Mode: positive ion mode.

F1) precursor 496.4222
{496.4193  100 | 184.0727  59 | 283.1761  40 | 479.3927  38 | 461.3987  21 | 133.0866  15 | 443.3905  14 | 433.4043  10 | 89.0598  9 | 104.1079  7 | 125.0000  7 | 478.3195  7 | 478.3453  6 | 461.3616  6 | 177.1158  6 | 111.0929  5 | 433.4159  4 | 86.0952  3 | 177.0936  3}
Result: Fragments with one fitting formula: 133.0866 C6H13O3+, 104.1079 C5H14NO+, 89.0598 C4H9O2+. Commonly read as 133.0866 (polyethylene glycol unit), though other structures fit. Formula: undetermined. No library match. Elutes at 3.5 min.

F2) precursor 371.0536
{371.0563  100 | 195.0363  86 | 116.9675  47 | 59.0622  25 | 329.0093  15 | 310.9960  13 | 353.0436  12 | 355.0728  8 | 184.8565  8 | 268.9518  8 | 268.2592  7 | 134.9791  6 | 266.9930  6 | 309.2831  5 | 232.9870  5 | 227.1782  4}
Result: Likely metal adduct ion. Elutes at 3.4 min.

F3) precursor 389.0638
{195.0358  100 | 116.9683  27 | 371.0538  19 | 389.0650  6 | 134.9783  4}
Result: Possibly a dimer of the ion at 195.0358. Neutral losses: H2O to 371.0538. Formula: undetermined. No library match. Elutes at 3.4 min.

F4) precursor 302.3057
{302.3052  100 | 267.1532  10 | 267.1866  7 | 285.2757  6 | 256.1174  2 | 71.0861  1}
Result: The ion is C18H40NO2+. Elutes at 3.3 min.

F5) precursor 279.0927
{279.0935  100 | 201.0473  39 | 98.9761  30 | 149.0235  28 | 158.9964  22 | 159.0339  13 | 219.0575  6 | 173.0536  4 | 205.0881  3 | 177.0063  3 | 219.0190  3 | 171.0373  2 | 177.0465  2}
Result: [M+H]+ of C18H15OP: Triphenylphosphine oxide, O=P(c1ccccc1)(c1ccccc1)c1ccccc1, or an isomer much like it. Elutes at 3.5 min.

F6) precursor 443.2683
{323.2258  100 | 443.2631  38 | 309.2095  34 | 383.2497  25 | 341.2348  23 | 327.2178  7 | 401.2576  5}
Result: Neutral losses: C2H4O2 to 383.2497. Tentative formulas, best first: C29H35N2O2+ (score 0.47, explains 93%); C20H45O6P2+ (score 0.13, explains 96%). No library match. Elutes at 3.3 min.

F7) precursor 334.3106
{334.3100  100 [precursor] | 317.2849  52 [C22H37O+ (loss of NH3)] | 81.0710  16 [C6H9+] | 317.3070  12 [C22H39N+•] | 95.0868  12 | 121.1042  11 | 299.2664  10 | 67.0579  9 | 145.1011  7 [C11H13+] | 131.0834  7 | 123.1185  7 | 109.1006  6 [C8H13+] | 135.1182  6 | 232.9755  5 | 133.0994  5 | 203.1811  5 | 264.2300  5 | 167.1386  4 | 224.2005  4 [C14H26NO+] | 97.1016  4 [C7H13+] | 107.0835  4 | 119.0858  4 [C9H11+]}
Result: Tentative composition C22H40NO+. This scan alone may not settle the call. Elutes at 3.4 min.

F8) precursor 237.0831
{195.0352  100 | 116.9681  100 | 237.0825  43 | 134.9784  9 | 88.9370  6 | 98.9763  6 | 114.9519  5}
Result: Probably not a sample metabolite as such: calcium adduct ion, CaC8H21O3S+. Elutes at 3.5 min.

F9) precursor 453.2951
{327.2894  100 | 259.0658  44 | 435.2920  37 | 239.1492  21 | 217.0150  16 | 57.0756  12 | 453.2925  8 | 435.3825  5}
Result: Tentative composition C22H46O7P+. This scan alone may not settle the call. Elutes at 3.3 min.

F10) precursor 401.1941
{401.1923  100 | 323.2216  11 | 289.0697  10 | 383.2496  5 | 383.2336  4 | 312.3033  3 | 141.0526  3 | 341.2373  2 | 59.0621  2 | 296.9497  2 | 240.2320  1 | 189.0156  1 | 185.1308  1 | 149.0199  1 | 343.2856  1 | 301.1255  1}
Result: Tentative composition C21H30NaO6+. This scan alone may not settle the call. Elutes at 3.3 min.

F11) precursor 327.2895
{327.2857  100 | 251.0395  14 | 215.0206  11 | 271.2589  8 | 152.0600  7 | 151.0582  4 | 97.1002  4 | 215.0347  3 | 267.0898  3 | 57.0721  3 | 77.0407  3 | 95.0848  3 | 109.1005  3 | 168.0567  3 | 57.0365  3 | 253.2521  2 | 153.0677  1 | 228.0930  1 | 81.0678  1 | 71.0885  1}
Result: Fragments with one fitting formula: 109.1005 C8H13+, 95.0848 C7H11+. Formula: undetermined. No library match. Elutes at 3.4 min.

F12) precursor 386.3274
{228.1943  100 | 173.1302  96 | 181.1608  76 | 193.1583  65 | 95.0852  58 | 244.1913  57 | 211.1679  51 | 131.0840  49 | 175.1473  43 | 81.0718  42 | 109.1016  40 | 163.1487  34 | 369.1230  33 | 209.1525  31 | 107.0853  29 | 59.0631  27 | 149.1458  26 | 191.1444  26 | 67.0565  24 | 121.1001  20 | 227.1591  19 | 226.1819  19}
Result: Fragments with one fitting formula: 163.1487 C12H19+, 109.1016 C8H13+, 107.0853 C8H11+, 95.0852 C7H11+. Formula: undetermined. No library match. Elutes at 3.4 min.

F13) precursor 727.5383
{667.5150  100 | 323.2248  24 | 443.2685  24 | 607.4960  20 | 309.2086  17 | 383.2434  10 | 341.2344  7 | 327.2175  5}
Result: Tentative formulas, best first: C40H76N2O7P+ (score 0.24, explains 93%). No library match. Elutes at 3.3 min.

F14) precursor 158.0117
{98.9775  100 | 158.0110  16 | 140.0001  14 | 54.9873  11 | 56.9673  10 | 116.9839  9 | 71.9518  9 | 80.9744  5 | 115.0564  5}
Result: Likely inorganic or metal-containing ion. Elutes at 3.4 min.

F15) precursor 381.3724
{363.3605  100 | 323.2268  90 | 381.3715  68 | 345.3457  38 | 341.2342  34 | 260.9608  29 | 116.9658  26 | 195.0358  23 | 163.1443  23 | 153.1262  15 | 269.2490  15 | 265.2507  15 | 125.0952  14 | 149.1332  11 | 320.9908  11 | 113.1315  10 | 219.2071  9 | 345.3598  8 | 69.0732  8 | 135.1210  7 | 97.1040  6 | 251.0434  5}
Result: Tentative composition C25H49O2+. This scan alone may not settle the call. Elutes at 3.4 min.

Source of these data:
Organism: Homo sapiens
Sample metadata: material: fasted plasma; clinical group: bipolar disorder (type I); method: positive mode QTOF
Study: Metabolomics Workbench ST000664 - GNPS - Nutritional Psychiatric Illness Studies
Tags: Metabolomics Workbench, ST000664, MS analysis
